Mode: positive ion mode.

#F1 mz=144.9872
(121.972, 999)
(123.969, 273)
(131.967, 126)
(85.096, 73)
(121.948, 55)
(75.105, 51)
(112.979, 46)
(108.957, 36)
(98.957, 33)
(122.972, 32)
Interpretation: Reads as inorganic or metal-containing ion. RT = 5.3 min

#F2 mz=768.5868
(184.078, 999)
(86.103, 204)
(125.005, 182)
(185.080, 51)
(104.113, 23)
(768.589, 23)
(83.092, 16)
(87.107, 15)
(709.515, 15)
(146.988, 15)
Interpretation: The ion is C44H83NO7P+. Class: Glycerophospholipids. RT = 4.9 min

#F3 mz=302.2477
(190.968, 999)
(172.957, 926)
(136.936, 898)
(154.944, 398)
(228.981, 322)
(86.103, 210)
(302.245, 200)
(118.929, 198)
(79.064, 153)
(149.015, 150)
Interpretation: Ion formula probably C20H32NO+. Some main peaks are unassigned, so the spectrum may be mixed. RT = 3.9 min

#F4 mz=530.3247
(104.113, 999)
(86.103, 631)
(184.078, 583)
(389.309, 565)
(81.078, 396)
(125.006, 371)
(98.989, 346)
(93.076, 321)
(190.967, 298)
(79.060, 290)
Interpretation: Neutral losses: C2H8NO4P to 389.309. The ion is C27H49NO7P+. A better scan would help confirm this. Some main peaks are unassigned, so the spectrum may be mixed. RT = 3.6 min

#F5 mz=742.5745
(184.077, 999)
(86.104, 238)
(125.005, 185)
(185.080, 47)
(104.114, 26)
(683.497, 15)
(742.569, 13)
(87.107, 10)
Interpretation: C42H81NO7P+; most likely C42H80NO7P as [M+H]+. No structure assigned. Class: Glycerophospholipids. RT = 4.5 min

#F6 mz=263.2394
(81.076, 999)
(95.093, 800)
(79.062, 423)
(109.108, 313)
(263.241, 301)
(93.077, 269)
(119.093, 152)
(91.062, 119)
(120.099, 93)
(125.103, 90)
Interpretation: The ion is C18H31O+. Some main peaks are unassigned, so the spectrum may be mixed. RT = 4.0 min

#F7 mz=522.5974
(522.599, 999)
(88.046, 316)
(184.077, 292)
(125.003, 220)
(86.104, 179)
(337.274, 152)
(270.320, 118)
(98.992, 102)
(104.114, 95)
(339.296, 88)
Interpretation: Ion formula probably C36H76N+. Some main peaks are unassigned, so the spectrum may be mixed. RT = 5.0 min

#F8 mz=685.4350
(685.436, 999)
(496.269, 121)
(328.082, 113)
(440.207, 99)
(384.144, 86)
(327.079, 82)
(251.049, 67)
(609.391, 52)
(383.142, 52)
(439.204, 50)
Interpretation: Ion formula probably C42H63NaO4P+. RT = 6.0 min

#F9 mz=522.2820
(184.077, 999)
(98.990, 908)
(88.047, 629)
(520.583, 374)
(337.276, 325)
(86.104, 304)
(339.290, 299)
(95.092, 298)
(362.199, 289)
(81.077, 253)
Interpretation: Ion formula probably C24H45NO9P+. Some main peaks are unassigned, so the spectrum may be mixed. RT = 4.7 min

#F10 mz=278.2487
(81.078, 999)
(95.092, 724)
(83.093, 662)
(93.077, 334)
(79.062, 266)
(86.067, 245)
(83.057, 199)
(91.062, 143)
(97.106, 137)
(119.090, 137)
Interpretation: Formula: undetermined. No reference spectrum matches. RT = 4.1 min

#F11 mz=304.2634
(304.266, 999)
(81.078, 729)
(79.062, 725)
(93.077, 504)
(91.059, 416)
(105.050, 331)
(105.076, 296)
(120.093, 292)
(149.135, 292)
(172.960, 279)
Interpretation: Ion formula probably C20H34NO+. Some main peaks are unassigned, so the spectrum may be mixed. RT = 4.1 min

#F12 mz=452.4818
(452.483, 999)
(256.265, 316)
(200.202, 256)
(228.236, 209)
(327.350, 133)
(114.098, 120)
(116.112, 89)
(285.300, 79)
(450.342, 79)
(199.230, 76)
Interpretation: Ion formula probably C30H62NO+. RT = 5.6 min

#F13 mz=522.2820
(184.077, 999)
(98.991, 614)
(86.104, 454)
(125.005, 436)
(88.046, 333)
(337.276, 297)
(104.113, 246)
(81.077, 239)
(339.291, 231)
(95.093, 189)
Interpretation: A weak lead: LPS 18:2, C24H44NO9P, [M+H]+. Some main peaks are unassigned, so the spectrum may be mixed. RT = 4.3 min

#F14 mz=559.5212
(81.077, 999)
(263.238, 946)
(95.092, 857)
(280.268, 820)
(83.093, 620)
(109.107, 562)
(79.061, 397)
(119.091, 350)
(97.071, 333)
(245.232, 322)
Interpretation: Ion formula probably C36H67N2O2+. This ion alone may not settle the call. Some main peaks are unassigned, so the spectrum may be mixed. RT = 4.0 min

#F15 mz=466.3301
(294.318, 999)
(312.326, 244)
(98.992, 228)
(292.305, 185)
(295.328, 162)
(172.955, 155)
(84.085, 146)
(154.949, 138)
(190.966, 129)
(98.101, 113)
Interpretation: The ion is C23H49NO6P+. RT = 3.9 min

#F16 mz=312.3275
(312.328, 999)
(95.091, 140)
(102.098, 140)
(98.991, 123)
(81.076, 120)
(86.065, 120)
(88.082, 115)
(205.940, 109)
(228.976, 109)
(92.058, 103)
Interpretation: Formula: undetermined. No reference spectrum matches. RT = 4.5 min

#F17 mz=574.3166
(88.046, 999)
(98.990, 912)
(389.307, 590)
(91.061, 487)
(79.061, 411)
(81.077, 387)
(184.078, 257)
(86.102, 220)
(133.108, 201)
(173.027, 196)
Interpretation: Ion formula probably C28H49NO9P+. Some main peaks are unassigned, so the spectrum may be mixed. RT = 4.4 min

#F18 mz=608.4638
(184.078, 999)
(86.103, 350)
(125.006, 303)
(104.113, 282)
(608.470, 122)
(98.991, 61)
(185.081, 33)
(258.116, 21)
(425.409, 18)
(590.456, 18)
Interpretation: C32H67NO7P+; most likely C32H66NO7P as [M+H]+. No structure assigned. Class: Glycerophospholipids. RT = 4.5 min

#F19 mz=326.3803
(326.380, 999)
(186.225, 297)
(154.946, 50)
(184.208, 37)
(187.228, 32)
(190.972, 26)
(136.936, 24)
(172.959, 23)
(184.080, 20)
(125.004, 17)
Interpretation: The ion is C22H48N+. A better scan would help confirm this. RT = 3.7 min

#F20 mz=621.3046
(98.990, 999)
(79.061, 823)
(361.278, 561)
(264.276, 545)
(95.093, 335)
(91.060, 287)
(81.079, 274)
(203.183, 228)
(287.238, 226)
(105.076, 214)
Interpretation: Ion formula probably C29H50O12P+. A better scan would help confirm this. Some main peaks are unassigned, so the spectrum may be mixed. RT = 4.4 min

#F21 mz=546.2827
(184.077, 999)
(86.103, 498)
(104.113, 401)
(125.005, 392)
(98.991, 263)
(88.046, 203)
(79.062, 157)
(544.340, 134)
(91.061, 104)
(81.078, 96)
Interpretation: A weak lead: LPS 20:4, C26H44NO9P, [M+H]+. Some main peaks are unassigned, so the spectrum may be mixed. RT = 3.7 min

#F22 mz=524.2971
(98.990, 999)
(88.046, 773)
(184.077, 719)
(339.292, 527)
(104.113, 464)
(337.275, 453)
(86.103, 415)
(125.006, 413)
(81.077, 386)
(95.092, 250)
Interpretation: The ion is C24H47NO9P+. Some main peaks are unassigned, so the spectrum may be mixed. RT = 4.4 min

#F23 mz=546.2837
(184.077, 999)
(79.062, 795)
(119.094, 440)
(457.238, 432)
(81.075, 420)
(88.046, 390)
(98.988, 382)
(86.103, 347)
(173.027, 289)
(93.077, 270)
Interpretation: Ion formula probably C26H45NO9P+. A better scan would help confirm this. RT = 4.9 min

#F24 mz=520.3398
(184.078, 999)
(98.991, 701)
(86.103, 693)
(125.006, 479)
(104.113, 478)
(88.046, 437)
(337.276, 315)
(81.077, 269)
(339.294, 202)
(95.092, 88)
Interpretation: A weak lead: LPC 18:2, C26H50NO7P, [M+H]+. Some main peaks are unassigned, so the spectrum may be mixed. RT = 4.2 min

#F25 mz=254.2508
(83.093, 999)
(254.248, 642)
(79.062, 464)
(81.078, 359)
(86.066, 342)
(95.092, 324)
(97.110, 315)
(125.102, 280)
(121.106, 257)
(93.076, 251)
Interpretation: Formula: undetermined. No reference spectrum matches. RT = 3.9 min

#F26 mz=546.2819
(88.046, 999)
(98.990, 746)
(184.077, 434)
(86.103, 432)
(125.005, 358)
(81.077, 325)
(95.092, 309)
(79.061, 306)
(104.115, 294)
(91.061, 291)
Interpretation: Ion formula probably C24H46NNaO9P+. This ion alone may not settle the call. Some main peaks are unassigned, so the spectrum may be mixed. RT = 4.3 min

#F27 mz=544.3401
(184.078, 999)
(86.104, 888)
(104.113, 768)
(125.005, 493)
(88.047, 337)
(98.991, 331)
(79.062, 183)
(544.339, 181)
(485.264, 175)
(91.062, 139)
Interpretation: Likely the lipid LPC 20:4 (C28H50NO7P, [M+H]+). Some main peaks are unassigned, so the spectrum may be mixed. RT = 3.7 min

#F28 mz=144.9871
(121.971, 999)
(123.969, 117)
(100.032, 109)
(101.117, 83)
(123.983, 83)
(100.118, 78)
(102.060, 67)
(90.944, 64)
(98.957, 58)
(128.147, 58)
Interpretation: Reads as inorganic or metal-containing ion. RT = 4.7 min

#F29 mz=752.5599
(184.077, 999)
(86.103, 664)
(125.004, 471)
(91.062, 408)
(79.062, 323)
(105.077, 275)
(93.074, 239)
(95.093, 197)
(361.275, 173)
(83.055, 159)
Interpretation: C43H79NO7P+; most likely C43H78NO7P as [M+H]+. No structure assigned. RT = 5.4 min

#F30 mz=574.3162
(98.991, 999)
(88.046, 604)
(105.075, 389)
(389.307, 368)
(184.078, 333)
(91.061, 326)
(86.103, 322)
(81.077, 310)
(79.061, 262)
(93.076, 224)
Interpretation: Ion formula probably C28H49NO9P+. Some main peaks are unassigned, so the spectrum may be mixed. RT = 3.9 min

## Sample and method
Species: Mus musculus
Instrument: impact
Study design: Mouse ears were infected intradermally with Leishmania major or left uninfected, and tissue from the lesion center and the surrounding edge was collected 8 weeks later. The study asks how infection changes host tissue metabolite profiles, mainly glycerophosphocholines.
Sample metadata: time: 8 weeks post-infection; treatment: Leishmania major infection; material: ear tissue, lesion-adjacent edge or matched edge; extract: aqueous (50% methanol)
Title: Leishmania major ear infection Apr 2017
